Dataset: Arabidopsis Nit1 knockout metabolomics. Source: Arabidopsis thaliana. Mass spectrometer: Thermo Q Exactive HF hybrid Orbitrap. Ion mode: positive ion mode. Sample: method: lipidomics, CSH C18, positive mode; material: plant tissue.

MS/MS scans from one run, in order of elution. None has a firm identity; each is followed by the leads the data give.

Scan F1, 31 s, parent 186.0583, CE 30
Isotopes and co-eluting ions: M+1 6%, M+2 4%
+++ [over 40%]: m/z 186.0583 [C8H12NO2S+ (precursor)]
+ [up to 10%]: m/z 93.0574 [C6H7N+•]; 106.0653 [C7H8N+]; 168.0479 [C8H10NOS+]
Interpretation: Tentative composition C8H12NO2S+. The call may need more than this one scan. Confidence 0.67.

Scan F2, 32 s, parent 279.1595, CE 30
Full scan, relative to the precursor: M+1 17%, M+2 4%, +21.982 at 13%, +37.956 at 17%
+++ [over 40%]: m/z 149.0235 [C8H5O3+]
+ [up to 10%]: m/z 205.0864
Interpretation: [M+H]+ of C16H22O4; a weak lead is Dibutyl phthalate, CCCCOC(=O)c1ccccc1C(=O)OCCCC or something close to it. Class: Benzene and substituted derivatives. Confidence 0.61.
Structure candidates for C16H22O4 [M+H]+, most likely first: Dibutyl phthalate, CCCCOC(=O)c1ccccc1C(=O)OCCCC: 48%; Diisobutyl phthalate, CC(C)COC(=O)c1ccccc1C(=O)OCC(C)C: 7%; Octyl hydrogen phthalate, CCCCCCCCOC(=O)c1ccccc1C(=O)O: 6%; Butyl isobutyl phthalate, CCCCOC(=O)c1ccccc1C(=O)OCC(C)C: 3%; other: 36%

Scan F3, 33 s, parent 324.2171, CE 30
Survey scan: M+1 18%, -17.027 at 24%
+++ [over 40%]: m/z 149.0236 [C8H5O3+]
+ [up to 10%]: m/z 205.0856; 219.2759; 265.3093
Interpretation: Tentative composition C18H30NO4+. Class: Benzene and substituted derivatives. Confidence 0.52.

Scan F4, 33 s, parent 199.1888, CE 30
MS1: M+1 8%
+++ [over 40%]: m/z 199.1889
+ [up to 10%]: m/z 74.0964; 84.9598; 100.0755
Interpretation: The ion is C12H24NO+. What was isolated is the M+1 isotope of that ion.

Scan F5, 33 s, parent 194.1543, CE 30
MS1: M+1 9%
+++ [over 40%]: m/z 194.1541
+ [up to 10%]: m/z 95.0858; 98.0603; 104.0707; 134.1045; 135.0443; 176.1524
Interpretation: The ion is C12H20NO+. This ion alone may not settle the call.

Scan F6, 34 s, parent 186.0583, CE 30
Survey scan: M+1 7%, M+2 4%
+++ [over 40%]: m/z 186.0583 [C8H12NO2S+ (precursor)]
+ [up to 10%]: m/z 93.0574 [C6H7N+•]; 106.0653 [C7H8N+]; 168.0477 [C8H10NOS+]
Interpretation: Tentative composition C8H12NO2S+. The call may need more than this one scan. Confidence 0.72.

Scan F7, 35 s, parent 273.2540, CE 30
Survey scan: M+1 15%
+++ [over 40%]: m/z 175.1483; 228.1962 [C13H26NO2+]
++ [10 to 40%]: m/z 95.0860 [C7H11+]; 109.1014 [C8H13+]; 193.1596; 211.1698
+ [up to 10%]: m/z 81.0700 [C6H9+]; 83.0854 [C6H11+]; 84.9598; 90.9769; 95.0598; 97.1015 [C7H13+]; 119.0858 [C9H11+]; 133.1018; 147.1182; 171.1187; 218.1125; 229.1800
Interpretation: Tentative composition C15H33N2O2+. This ion alone may not settle the call. Confidence 0.84.

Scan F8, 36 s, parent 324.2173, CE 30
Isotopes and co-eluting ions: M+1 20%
+++ [over 40%]: m/z 149.0237 [C8H5O3+]
++ [10 to 40%]: m/z 205.0869; 239.1421; 240.1500
+ [up to 10%]: m/z 224.1196; 234.8777; 257.2481
Interpretation: Tentative composition C18H30NO4+. This scan alone may not settle the call. Confidence 0.89.

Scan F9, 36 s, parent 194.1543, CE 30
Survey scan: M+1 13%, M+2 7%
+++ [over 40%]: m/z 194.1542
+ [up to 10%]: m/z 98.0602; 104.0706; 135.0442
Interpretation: Tentative composition C12H20NO+. This ion alone may not settle the call.

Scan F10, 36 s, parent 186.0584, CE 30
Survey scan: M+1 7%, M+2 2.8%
+++ [over 40%]: m/z 186.0584 [C8H12NO2S+ (precursor)]
+ [up to 10%]: m/z 84.9597; 93.0574 [C6H7N+•]; 106.0653 [C7H8N+]; 168.0478 [C8H10NOS+]
Interpretation: Tentative composition C8H12NO2S+. The call may need more than this one scan. Confidence 0.81.

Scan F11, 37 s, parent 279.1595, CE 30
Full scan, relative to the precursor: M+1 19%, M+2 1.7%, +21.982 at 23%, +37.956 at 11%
+++ [over 40%]: m/z 149.0236 [C8H5O3+]
+ [up to 10%]: m/z 205.0866
Interpretation: [M+H]+ of C16H22O4; a weak lead is Dibutyl phthalate, CCCCOC(=O)c1ccccc1C(=O)OCCCC or something close to it. Class: Benzene and substituted derivatives. Confidence 0.52.
Structure candidates for C16H22O4 [M+H]+, most likely first: Dibutyl phthalate, CCCCOC(=O)c1ccccc1C(=O)OCCCC: 48%; other: 52%

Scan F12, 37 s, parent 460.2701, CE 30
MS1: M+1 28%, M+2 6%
+++ [over 40%]: m/z 119.0857 [C9H11+]
++ [10 to 40%]: m/z 135.0806 [C9H11O+]
+ [up to 10%]: m/z 107.0857 [C8H11+]; 129.0546 [C6H9O3+]; 133.0651; 147.0654; 281.1395 [C15H21O5+]; 415.2124 [C24H31O6+]
Interpretation: Tentative composition C26H38NO6+. This scan alone may not settle the call. Confidence 0.80.

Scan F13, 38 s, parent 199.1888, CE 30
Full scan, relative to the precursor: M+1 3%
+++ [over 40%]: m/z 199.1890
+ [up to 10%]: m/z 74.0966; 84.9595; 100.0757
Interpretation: Tentative composition C12H24NO+. What was isolated is the M+1 isotope of that ion. Confidence 0.87.

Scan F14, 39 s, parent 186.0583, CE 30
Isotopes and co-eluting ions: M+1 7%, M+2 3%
+++ [over 40%]: m/z 186.0583 [C8H12NO2S+ (precursor)]
+ [up to 10%]: m/z 93.0574 [C6H7N+•]; 106.0653 [C7H8N+]; 168.0478 [C8H10NOS+]
Interpretation: Tentative composition C8H12NO2S+. The call may need more than this one scan. Confidence 0.58.

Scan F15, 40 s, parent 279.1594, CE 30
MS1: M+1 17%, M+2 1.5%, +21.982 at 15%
+++ [over 40%]: m/z 149.0235 [C8H5O3+]
+ [up to 10%]: m/z 80.9479
Interpretation: [M+H]+ of C16H22O4; a weak lead is Dibutyl phthalate, CCCCOC(=O)c1ccccc1C(=O)OCCCC or something close to it. Confidence 0.52.
Structure candidates for C16H22O4 [M+H]+, most likely first: Dibutyl phthalate, CCCCOC(=O)c1ccccc1C(=O)OCCCC: 47%; Octyl hydrogen phthalate, CCCCCCCCOC(=O)c1ccccc1C(=O)O: 4%; Diisobutyl phthalate, CC(C)COC(=O)c1ccccc1C(=O)OCC(C)C: 3%; other: 46%

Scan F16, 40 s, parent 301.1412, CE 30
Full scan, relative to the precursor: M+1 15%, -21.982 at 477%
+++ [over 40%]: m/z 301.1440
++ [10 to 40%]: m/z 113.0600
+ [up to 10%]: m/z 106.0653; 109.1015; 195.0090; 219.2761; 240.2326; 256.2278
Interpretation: By mass alone: 113.0600 C6H9O2+, 109.1015 C8H13+, 106.0653 C7H8N+.

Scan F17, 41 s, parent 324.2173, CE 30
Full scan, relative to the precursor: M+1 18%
+++ [over 40%]: m/z 149.0237 [C8H5O3+]
++ [10 to 40%]: m/z 205.0862; 217.9368
+ [up to 10%]: m/z 79.8880; 146.9981; 319.0854
Interpretation: Tentative composition C18H30NO4+. Confidence 0.89.

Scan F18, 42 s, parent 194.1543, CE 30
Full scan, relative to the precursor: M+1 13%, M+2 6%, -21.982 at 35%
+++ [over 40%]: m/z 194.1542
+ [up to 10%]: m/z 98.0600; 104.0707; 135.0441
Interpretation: Tentative composition C12H20NO+. This ion alone may not settle the call.

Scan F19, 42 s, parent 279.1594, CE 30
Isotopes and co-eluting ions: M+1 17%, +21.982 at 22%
+++ [over 40%]: m/z 149.0235 [C8H5O3+]
+ [up to 10%]: m/z 80.9480; 205.0863
Interpretation: [M+H]+ of C16H22O4; a weak lead is Dibutyl phthalate, CCCCOC(=O)c1ccccc1C(=O)OCCCC or something close to it. Confidence 0.61.
Structure candidates for C16H22O4 [M+H]+, most likely first: Dibutyl phthalate, CCCCOC(=O)c1ccccc1C(=O)OCCCC: 47%; Diisobutyl phthalate, CC(C)COC(=O)c1ccccc1C(=O)OCC(C)C: 5%; Octyl hydrogen phthalate, CCCCCCCCOC(=O)c1ccccc1C(=O)O: 4%; other: 44%

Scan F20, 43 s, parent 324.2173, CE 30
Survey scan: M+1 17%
+++ [over 40%]: m/z 149.0235 [C8H5O3+]
++ [10 to 40%]: m/z 199.1889; 205.0862
+ [up to 10%]: m/z 73.0707; 80.9477; 198.1860 [C12H24NO+]; 318.0936
Interpretation: C18H30NO4+; most likely C18H26O4 as [M+NH4]+. No structure assigned. Confidence 0.96.
Structure candidates for C18H26O4 [M+NH4]+, most likely first: 1-O-butyl 2-O-hexyl benzene-1,2-dicarboxylate, CCCCCCOC(=O)c1ccccc1C(=O)OCCCC: 12%; other: 88%

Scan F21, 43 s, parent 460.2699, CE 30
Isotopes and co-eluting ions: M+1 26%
+++ [over 40%]: m/z 119.0857 [C9H11+]
++ [10 to 40%]: m/z 135.0806 [C9H11O+]
+ [up to 10%]: m/z 107.0856 [C8H11+]; 129.0550 [C6H9O3+]; 281.1386; 415.2115 [C24H31O6+]
Interpretation: Tentative composition C26H38NO6+. This scan alone may not settle the call. Confidence 0.80.

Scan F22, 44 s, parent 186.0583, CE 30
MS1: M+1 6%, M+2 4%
+++ [over 40%]: m/z 186.0583 [C8H12NO2S+ (precursor)]
+ [up to 10%]: m/z 93.0575 [C6H7N+•]; 106.0653 [C7H8N+]; 168.0477 [C8H10NOS+]
Interpretation: Tentative composition C8H12NO2S+. The call may need more than this one scan. Confidence 0.68.
